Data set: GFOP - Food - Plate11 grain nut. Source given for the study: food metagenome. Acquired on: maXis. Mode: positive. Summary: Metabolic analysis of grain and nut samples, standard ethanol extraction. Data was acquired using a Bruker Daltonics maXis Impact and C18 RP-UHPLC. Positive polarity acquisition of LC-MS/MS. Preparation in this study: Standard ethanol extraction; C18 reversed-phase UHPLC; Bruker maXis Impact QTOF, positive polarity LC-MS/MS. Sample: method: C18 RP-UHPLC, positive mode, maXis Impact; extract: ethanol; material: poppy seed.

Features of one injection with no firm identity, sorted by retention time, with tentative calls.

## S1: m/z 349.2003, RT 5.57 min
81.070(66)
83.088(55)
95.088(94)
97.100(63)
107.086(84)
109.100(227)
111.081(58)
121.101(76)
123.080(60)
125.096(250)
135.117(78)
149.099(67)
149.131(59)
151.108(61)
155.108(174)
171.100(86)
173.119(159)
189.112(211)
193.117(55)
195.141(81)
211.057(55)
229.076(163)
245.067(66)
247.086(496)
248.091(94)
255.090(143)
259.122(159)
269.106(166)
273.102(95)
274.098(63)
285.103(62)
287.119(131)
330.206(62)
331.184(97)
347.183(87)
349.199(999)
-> Tentative composition C18H30NaO5+. The call may need more than this one scan.

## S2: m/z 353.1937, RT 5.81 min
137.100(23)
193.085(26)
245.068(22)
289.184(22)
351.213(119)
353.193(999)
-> The ion is C17H30NaO6+. This ion alone may not settle the call.

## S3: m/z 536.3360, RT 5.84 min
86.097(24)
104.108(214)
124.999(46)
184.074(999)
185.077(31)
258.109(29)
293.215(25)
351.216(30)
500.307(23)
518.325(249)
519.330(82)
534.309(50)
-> Likely formula C26H50NO8P ([M+H]+, ion C26H51NO8P+). Estimated probability 0.78.
Assigned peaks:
104.108 C5H14NO+
124.999 C2H6O4P+
184.074 C5H15NO4P+
518.325 C26H49NO7P+ loss of H2O

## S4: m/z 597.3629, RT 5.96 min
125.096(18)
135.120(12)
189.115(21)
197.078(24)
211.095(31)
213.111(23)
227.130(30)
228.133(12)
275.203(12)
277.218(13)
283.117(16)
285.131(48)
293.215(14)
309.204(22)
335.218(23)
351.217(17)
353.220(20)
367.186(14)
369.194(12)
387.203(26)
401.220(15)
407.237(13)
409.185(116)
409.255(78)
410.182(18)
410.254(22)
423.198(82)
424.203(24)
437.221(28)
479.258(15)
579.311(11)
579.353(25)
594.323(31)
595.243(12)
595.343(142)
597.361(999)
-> Neutral losses: H2O to 579.353.

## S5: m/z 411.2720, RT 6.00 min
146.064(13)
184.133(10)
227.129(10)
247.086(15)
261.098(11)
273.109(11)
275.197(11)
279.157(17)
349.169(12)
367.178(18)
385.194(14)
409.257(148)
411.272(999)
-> Unassigned.

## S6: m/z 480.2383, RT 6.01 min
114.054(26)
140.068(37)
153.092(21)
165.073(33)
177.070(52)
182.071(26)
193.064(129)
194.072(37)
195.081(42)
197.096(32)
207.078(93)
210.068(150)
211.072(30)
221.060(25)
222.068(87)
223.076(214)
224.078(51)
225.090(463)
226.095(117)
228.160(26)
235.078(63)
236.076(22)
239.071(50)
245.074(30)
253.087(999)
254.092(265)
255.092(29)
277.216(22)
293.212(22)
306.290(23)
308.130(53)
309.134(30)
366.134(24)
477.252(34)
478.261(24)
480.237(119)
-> Tentative composition C28H34NO6+. Estimated probability 0.79.
Assigned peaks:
177.070 C14H9+
195.081 C14H11O+
210.068 C14H10O2+•
223.076 C15H11O2+
239.071 C15H11O3+
253.087 C16H13O3+
308.130 C19H18NO3+
480.237 C28H34NO6+ precursor

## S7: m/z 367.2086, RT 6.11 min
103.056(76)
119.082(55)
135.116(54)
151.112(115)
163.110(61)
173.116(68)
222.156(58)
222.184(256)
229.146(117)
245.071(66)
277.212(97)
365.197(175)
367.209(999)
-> The ion is C18H32NaO6+. This ion alone may not settle the call.

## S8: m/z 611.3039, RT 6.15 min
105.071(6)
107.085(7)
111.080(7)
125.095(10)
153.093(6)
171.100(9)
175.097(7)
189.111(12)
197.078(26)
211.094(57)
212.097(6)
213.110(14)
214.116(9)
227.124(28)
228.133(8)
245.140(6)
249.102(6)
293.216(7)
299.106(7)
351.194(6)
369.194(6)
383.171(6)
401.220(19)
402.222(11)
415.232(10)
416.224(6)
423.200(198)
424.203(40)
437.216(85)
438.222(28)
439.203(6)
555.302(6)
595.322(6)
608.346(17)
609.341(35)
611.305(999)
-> Tentative composition C29H48NaO12+.
Assigned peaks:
171.100 C7H16NaO3+
197.078 C8H14NaO4+
211.094 C9H16NaO4+
213.110 C9H18NaO4+
415.232 C19H36NaO8+
423.200 C20H32NaO8+
437.216 C21H34NaO8+
611.305 C29H48NaO12+ precursor

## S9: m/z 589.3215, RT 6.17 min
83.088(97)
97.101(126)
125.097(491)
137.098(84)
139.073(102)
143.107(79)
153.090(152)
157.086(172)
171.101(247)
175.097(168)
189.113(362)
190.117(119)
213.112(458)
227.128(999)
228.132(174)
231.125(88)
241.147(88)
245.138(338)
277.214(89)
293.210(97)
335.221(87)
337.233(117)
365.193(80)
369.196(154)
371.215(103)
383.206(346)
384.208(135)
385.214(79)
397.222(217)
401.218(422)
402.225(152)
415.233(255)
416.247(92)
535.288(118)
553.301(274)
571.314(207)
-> Tentative composition C29H49O12+.
Assigned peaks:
97.101 C7H13+
125.097 C8H13O+
143.107 C8H15O2+
157.086 C8H13O3+
171.101 C9H15O3+
175.097 C8H15O4+
189.113 C9H17O4+
213.112 C11H17O4+
227.128 C12H19O4+
397.222 C21H33O7+
401.218 C20H33O8+
402.225 C20H34O8+•
415.233 C21H35O8+
553.301 C29H45O10+ loss of 2 H2O
571.314 C29H47O11+ loss of H2O

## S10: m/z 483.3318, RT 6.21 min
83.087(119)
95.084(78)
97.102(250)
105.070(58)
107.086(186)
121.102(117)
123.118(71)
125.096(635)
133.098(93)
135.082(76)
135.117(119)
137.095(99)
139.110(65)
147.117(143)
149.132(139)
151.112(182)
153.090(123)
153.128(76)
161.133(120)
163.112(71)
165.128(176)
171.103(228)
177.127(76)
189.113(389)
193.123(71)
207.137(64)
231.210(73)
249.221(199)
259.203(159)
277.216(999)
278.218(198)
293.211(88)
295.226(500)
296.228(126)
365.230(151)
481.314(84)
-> Tentative composition C27H47O7+. The call may need more than this one scan. Estimated probability 0.71.
Assigned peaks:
83.087 C6H11+
97.102 C7H13+
105.070 C8H9+
107.086 C8H11+
121.102 C9H13+
123.118 C9H15+
125.096 C8H13O+
135.082 C9H11O+
135.117 C10H15+
137.095 C9H13O+
147.117 C11H15+
149.132 C11H17+
151.112 C10H15O+
153.128 C10H17O+
161.133 C12H17+
163.112 C11H15O+
165.128 C11H17O+
171.103 C9H15O3+
177.127 C12H17O+
189.113 C9H17O4+
193.123 C12H17O2+
249.221 C17H29O+
277.216 C18H29O2+

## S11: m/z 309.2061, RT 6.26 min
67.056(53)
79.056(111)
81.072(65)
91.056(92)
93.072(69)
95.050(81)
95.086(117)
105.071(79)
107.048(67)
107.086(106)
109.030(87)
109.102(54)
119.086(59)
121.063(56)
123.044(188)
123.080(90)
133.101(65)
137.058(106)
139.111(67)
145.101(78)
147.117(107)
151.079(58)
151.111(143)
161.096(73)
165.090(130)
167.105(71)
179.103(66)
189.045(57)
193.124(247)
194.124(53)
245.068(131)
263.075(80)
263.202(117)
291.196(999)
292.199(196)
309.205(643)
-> Neutral losses: H2O to 291.196, CH2O2 to 263.202. Tentative formulas, best first: C18H29O4+ 0.89. The first would be C18H28O4 as [M+H]+. Assuming C18H29O4+: peaks explained: 291.196 C18H27O3+, 263.202 C17H27O2+, 193.124 C12H17O2+, 161.096 C11H13O+, 147.117 C11H15+, 145.101 C11H13+, 133.101 C10H13+, 123.080 C8H11O+, 123.044 C7H7O2+, 119.086 C9H11+, 109.102 C8H13+, 109.030 C6H5O2+, 107.086 C8H11+, 95.086 C7H11+, 95.050 C6H7O+.

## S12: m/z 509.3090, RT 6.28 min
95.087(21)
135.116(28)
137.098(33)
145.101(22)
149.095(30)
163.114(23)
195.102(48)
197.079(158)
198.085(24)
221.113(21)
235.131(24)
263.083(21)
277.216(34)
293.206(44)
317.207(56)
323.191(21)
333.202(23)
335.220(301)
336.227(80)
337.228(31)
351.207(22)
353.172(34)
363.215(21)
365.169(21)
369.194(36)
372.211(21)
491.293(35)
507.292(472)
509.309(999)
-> Tentative composition C26H46NaO8+. Estimated probability 0.67.
Assigned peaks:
145.101 C11H13+
149.095 C8H14NaO+
195.102 C11H15O3+
197.079 C8H14NaO4+
235.131 C12H20NaO3+
335.220 C18H32NaO4+
363.215 C19H32NaO5+
509.309 C26H46NaO8+ precursor

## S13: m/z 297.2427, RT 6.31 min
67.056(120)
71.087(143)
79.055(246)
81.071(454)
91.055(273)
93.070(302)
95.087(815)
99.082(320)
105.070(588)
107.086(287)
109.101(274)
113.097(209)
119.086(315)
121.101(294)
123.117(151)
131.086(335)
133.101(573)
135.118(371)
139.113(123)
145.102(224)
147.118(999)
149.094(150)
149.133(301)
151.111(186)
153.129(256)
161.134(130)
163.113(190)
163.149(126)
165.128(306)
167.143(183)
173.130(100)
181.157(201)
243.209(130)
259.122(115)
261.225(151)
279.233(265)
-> Likely formula C18H32O3 ([M+H]+, ion C18H33O3+). Estimated probability 0.79.
Assigned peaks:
79.055 C6H7+
91.055 C7H7+
93.070 C7H9+
95.087 C7H11+
105.070 C8H9+
107.086 C8H11+
109.101 C8H13+
113.097 C7H13O+
119.086 C9H11+
121.101 C9H13+
123.117 C9H15+
131.086 C10H11+
133.101 C10H13+
135.118 C10H15+
145.102 C11H13+
147.118 C11H15+
149.133 C11H17+
161.134 C12H17+
163.113 C11H15O+
163.149 C12H19+
165.128 C11H17O+
167.143 C11H19O+
279.233 C18H31O2+ loss of H2O

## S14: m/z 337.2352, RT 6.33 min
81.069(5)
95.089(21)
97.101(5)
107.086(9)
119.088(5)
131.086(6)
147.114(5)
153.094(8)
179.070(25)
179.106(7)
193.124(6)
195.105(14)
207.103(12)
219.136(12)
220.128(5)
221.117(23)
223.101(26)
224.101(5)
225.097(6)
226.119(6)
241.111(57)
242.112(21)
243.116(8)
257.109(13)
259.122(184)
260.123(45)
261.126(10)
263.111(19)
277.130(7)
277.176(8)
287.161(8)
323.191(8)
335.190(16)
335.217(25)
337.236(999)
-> The ion is C18H34NaO4+. This ion alone may not settle the call.

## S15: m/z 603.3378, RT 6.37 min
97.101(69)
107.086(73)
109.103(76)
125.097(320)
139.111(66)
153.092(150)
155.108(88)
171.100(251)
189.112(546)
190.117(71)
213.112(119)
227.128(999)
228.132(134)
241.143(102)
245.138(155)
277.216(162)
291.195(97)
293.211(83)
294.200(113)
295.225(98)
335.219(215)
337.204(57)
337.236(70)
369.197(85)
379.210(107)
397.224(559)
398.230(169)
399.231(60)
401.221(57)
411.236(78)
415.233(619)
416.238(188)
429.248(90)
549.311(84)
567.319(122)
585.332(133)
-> Tentative composition C30H51O12+.
Assigned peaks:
97.101 C7H13+
107.086 C8H11+
125.097 C8H13O+
139.111 C9H15O+
153.092 C9H13O2+
155.108 C9H15O2+
189.112 C9H17O4+
213.112 C11H17O4+
227.128 C12H19O4+
293.211 C18H29O3+
397.224 C21H33O7+
398.230 C21H34O7+•
415.233 C21H35O8+
567.319 C30H47O10+ loss of 2 H2O

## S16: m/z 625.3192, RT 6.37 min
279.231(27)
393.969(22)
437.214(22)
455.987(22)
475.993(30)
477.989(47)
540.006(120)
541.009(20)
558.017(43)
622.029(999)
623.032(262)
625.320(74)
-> The ion is C30H50NaO12+. This ion alone may not settle the call. Much of the strong signal is not assigned to this ion.
